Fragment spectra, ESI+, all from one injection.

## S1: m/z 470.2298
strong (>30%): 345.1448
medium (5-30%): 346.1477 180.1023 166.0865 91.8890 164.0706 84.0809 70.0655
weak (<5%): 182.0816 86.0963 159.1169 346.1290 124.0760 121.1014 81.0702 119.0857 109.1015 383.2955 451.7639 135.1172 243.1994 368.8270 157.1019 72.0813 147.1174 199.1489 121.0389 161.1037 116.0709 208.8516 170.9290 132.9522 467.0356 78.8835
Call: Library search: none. No formula scored well. Fragments with one fitting formula: 166.0865 C9H12NO2+, 84.0809 C5H10N+, 70.0655 C4H8N+. Retention 206 s.

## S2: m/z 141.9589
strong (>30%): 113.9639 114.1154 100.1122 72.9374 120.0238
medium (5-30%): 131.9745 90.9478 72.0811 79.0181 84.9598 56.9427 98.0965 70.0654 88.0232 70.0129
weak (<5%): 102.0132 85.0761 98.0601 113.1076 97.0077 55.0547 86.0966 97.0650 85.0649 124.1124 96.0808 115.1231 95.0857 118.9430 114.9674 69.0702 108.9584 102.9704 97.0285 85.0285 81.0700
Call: Likely inorganic or metal-containing ion. (p = 0.80). Retention 196 s.

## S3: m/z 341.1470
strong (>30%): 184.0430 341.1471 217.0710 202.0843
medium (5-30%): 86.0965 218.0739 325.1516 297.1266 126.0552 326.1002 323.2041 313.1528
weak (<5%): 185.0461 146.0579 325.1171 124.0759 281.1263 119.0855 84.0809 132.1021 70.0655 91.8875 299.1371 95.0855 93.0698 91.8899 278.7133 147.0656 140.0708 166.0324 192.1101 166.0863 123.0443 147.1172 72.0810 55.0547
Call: Best ion formula, uncertain: C17H22N2NaO4+. This scan alone may not settle the call. Retention 193 s.

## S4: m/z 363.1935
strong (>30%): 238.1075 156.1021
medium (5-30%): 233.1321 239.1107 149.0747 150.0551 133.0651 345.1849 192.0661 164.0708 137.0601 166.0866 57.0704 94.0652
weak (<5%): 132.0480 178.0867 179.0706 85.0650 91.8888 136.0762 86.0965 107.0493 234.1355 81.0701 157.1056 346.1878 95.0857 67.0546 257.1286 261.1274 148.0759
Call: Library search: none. No formula scored well. Fragments with one fitting formula: 166.0866 C9H12NO2+, 156.1021 C8H14NO2+, 137.0601 C8H9O2+, 94.0652 C6H8N+, 57.0704 C4H9+. Retention 205 s.

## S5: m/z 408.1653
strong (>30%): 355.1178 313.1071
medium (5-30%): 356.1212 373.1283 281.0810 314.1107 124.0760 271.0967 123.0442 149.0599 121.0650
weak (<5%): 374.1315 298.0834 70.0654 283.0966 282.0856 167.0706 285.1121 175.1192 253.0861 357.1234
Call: Tentatively COc1cc(CCC(=O)O)cc(-c2cc(CCC(=O)O)cc(OC)c2O)c1O (C20H22O8, [M+NH4]+). Likely class: Phenylpropanoic acids. (p = 0.62). Retention 196 s.
Ranked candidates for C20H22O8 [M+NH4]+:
  COc1cc(CCC(=O)O)cc(-c2cc(CCC(=O)O)cc(OC)c2O)c1O: 0.62
  something else: 0.38
Annotated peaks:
  121.0650 C8H9O+
  123.0442 C7H7O2+
  149.0599 C9H9O2+
  271.0967 C16H15O4+
  281.0810 C17H13O4+
  313.1071 C18H17O5+ (C2H9NO3 lost)
  355.1178 C20H19O6+ (2 H2O + NH3 lost)
  373.1283 C20H21O7+ (H2O + NH3 lost)

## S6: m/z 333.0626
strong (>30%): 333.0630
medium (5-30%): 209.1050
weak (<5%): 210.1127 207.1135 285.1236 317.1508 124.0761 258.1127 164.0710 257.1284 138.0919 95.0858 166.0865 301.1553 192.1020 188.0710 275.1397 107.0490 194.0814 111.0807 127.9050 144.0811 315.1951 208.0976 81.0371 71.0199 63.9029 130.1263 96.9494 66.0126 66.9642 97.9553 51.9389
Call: Best ion formula, uncertain: C12H14N4NaO4S+. This scan alone may not settle the call. Retention 204 s.

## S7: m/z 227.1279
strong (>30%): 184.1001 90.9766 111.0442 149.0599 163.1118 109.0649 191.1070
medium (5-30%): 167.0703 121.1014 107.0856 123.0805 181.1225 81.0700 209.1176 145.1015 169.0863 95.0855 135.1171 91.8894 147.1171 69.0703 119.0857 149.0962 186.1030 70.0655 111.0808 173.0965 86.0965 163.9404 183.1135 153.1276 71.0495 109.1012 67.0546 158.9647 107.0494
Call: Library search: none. No formula scored well. Neutral losses: 2 H2O to 191.1070, CH2O2 to 181.1225, CH2O2 + H2O to 163.1118, C6H10O4 to 81.0700. Fragments with one fitting formula: 169.0863 C9H13O3+, 163.1118 C11H15O+, 153.1276 C10H17O+, 149.0962 C10H13O+, 147.1171 C11H15+, 135.1171 C10H15+, 123.0805 C8H11O+, 121.1014 C9H13+, 119.0857 C9H11+, 111.0808 C7H11O+, 111.0442 C6H7O2+, 109.1012 C8H13+, 109.0649 C7H9O+, 107.0856 C8H11+, 107.0494 C7H7O+, 95.0855 C7H11+, 86.0965 C5H12N+, 81.0700 C6H9+, 71.0495 C4H7O+, 70.0655 C4H8N+, 69.0703 C5H9+, 67.0546 C5H7+. Retention 196 s.

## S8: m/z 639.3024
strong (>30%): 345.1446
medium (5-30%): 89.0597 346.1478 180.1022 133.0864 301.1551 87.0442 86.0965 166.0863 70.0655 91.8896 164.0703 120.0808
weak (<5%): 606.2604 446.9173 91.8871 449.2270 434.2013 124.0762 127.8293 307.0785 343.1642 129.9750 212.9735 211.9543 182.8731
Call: Best ion formula, uncertain: C33H43N4O9+. This ion alone may not settle the call. (p = 0.54). Retention 201 s.
Annotated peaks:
  70.0655 C4H8N+
  86.0965 C5H12N+
  87.0442 C4H7O2+
  120.0808 C8H10N+
  164.0703 C9H10NO2+
  166.0863 C9H12NO2+
  180.1022 C10H14NO2+
  301.1551 C17H21N2O3+
  345.1446 C18H21N2O5+

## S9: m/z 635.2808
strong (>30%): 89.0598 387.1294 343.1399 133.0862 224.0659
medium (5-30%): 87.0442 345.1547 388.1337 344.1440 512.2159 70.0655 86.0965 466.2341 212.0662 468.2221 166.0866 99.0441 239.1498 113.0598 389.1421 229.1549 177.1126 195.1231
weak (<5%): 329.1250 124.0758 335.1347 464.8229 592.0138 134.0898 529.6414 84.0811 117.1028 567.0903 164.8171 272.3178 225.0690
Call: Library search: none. No formula scored well. Fragments with one fitting formula: 166.0866 C9H12NO2+, 133.0862 C6H13O3+, 113.0598 C6H9O2+, 99.0441 C5H7O2+, 89.0598 C4H9O2+, 87.0442 C4H7O2+, 86.0965 C5H12N+, 70.0655 C4H8N+. Commonly read as 133.0862 (polyethylene glycol unit), 89.0598 (polyethylene glycol unit), though other structures fit. Retention 203 s.

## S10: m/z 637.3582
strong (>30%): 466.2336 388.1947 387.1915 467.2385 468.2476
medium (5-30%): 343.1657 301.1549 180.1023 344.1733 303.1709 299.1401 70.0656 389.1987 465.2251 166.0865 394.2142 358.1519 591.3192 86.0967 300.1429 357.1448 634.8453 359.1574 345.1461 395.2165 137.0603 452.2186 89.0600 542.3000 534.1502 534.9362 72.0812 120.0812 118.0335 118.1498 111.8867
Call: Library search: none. No formula scored well. Fragments with one fitting formula: 166.0865 C9H12NO2+, 137.0603 C8H9O2+, 120.0812 C8H10N+, 89.0600 C4H9O2+, 86.0967 C5H12N+, 72.0812 C4H10N+, 70.0656 C4H8N+. Commonly read as 70.0656 (proline immonium), though other structures fit. Retention 207 s.

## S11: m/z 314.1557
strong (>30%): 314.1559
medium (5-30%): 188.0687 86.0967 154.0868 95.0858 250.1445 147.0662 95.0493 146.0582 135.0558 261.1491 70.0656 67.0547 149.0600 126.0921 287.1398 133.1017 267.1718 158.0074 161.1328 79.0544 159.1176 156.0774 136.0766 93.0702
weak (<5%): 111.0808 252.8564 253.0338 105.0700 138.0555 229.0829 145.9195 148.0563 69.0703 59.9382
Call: Best ion formula, uncertain: C16H22N2NaO3+. What was isolated is the M+1 isotope of that ion. (p = 0.58). Retention 209 s.

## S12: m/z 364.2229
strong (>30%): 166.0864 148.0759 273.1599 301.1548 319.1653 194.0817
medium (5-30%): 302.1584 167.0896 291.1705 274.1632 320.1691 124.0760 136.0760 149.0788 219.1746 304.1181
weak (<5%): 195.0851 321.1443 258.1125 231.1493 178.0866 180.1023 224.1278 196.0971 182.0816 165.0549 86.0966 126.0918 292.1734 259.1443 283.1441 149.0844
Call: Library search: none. Formula candidates: C19H30N3O4+ (71% of fragment height). The first would be C19H29N3O4 as [M+H]+. Under C19H30N3O4+: assigned ions: 319.1653 C17H23N2O4+, 301.1548 C17H21N2O3+, 291.1705 C16H23N2O3+, 273.1599 C16H21N2O2+, 219.1746 C15H23O+, 194.0817 C10H12NO3+, 166.0864 C9H12NO2+, 148.0759 C9H10NO+, 136.0760 C8H10NO+, 124.0760 C7H10NO+. Neutral losses: C2H7N to 319.1653, C3H9NO2 to 273.1599. Retention 192 s.

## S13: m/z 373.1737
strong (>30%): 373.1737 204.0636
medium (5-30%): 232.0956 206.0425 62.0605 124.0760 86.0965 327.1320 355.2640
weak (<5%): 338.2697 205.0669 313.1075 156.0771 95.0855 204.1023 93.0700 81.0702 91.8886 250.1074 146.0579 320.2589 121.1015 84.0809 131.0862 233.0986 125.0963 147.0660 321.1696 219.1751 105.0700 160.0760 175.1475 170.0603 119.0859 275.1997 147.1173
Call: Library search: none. No formula scored well. Neutral losses: C2H6O to 327.1320. Fragments with one fitting formula: 156.0771 C6H10N3O2+, 124.0760 C7H10NO+, 95.0855 C7H11+, 93.0700 C7H9+, 86.0965 C5H12N+, 81.0702 C6H9+, 62.0605 C2H8NO+. Retention 198 s.

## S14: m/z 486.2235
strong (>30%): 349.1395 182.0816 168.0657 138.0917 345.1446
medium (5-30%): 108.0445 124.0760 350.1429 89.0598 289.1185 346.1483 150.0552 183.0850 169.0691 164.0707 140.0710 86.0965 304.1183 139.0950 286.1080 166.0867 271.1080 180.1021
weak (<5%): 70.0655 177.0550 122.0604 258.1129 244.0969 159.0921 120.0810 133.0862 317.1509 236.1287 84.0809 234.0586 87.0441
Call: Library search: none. Formula candidates: C25H32N3O7+ (94% of fragment height). Fragments with one fitting formula: 168.0657 C8H10NO3+, 166.0867 C9H12NO2+, 140.0710 C7H10NO2+, 138.0917 C8H12NO+, 124.0760 C7H10NO+, 108.0445 C6H6NO+, 89.0598 C4H9O2+, 86.0965 C5H12N+. Retention 194 s.

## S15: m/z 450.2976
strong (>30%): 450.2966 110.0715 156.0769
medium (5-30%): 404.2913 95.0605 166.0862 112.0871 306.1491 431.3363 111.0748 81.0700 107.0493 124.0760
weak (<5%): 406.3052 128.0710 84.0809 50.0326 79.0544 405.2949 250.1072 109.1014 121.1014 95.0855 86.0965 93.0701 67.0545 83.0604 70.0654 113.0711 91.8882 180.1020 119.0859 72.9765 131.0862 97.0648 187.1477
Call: C24H40N3O5+; most likely C24H39N3O5 as [M+H]+. No structure assigned. This scan alone may not settle the call. (p = 0.74). Retention 206 s.
Annotated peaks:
  67.0545 C5H7+
  70.0654 C4H8N+
  79.0544 C6H7+
  81.0700 C6H9+
  83.0604 C4H7N2+
  84.0809 C5H10N+
  86.0965 C5H12N+
  93.0701 C7H9+
  95.0605 C5H7N2+
  95.0855 C7H11+
  107.0493 C7H7O+
  109.1014 C8H13+
  110.0715 C5H8N3+
  112.0871 C5H10N3+
  121.1014 C9H13+
  124.0760 C7H10NO+
  128.0710 C6H10NO2+
  156.0769 C6H10N3O2+
  166.0862 C9H12NO2+
  250.1072 C13H16NO4+
  404.2913 C23H38N3O3+ (CH2O2 lost)
  450.2966 C24H40N3O5+ (precursor)

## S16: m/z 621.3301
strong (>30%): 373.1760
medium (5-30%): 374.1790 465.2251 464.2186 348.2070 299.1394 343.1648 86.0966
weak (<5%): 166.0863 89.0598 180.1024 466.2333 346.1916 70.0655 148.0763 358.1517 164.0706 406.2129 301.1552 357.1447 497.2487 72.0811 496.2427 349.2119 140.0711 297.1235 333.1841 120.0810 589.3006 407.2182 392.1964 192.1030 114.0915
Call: Best ion formula, uncertain: C34H45N4O7+. (p = 0.74). Retention 200 s.
Annotated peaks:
  70.0655 C4H8N+
  86.0966 C5H12N+
  148.0763 C9H10NO+
  164.0706 C9H10NO2+
  166.0863 C9H12NO2+
  180.1024 C10H14NO2+
  299.1394 C17H19N2O3+
  343.1648 C19H23N2O4+
  346.1916 C22H24N3O+
  348.2070 C22H26N3O+
  373.1760 C20H25N2O5+
  464.2186 C26H30N3O5+
  465.2251 C26H31N3O5+•
  466.2333 C26H32N3O5+

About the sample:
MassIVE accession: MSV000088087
